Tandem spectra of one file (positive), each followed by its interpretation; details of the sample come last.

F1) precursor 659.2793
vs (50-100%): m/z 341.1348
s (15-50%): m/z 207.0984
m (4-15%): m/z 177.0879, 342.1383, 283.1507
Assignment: Tentative composition C36H44NaO10+. Another ion of the same compound would help confirm this. (p = 0.56). RT = 339 s.
Assigned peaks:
- m/z 177.0879 C9H14NaO2+
- m/z 207.0984 C10H16NaO3+
- m/z 283.1507 C13H24NaO5+
- m/z 341.1348 C18H22NaO5+

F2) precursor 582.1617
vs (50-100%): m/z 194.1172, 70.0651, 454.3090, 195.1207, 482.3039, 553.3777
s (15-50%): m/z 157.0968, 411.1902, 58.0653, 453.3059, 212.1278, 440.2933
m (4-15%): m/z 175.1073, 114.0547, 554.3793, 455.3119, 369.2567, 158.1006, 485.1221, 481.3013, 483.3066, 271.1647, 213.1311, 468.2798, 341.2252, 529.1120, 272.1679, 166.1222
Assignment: Tentative composition C29H28NO12+. This scan alone may not settle the call. Some main peaks are unassigned, so the spectrum may be mixed. RT = 310 s

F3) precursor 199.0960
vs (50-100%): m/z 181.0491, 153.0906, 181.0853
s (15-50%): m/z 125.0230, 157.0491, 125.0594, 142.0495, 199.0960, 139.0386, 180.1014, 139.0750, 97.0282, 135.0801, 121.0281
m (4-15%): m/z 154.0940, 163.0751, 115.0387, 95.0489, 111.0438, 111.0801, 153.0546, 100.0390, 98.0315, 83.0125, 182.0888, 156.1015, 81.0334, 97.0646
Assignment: Likely formula C10H14O4 ([M+H]+, ion C10H15O4+). (p = 0.93). RT = 124 s.
Assigned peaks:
- m/z 81.0334 C5H5O+
- m/z 83.0125 C4H3O2+
- m/z 95.0489 C6H7O+
- m/z 97.0282 C5H5O2+
- m/z 97.0646 C6H9O+
- m/z 111.0438 C6H7O2+
- m/z 111.0801 C7H11O+
- m/z 115.0387 C5H7O3+
- m/z 121.0281 C7H5O2+
- m/z 125.0230 C6H5O3+
- m/z 125.0594 C7H9O2+
- m/z 135.0801 C9H11O+
- m/z 139.0386 C7H7O3+
- m/z 139.0750 C8H11O2+
- m/z 153.0546 C8H9O3+
- m/z 153.0906 C9H13O2+
- m/z 157.0491 C7H9O4+
- m/z 163.0751 C10H11O2+
- m/z 181.0853 C10H13O3+
- m/z 199.0960 C10H15O4+ precursor

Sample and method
Instrument: Q Exactive
Method: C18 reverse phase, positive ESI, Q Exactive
Run type: pooled QC
Dataset: Chemical and Genetic Fungal Diversity
MassIVE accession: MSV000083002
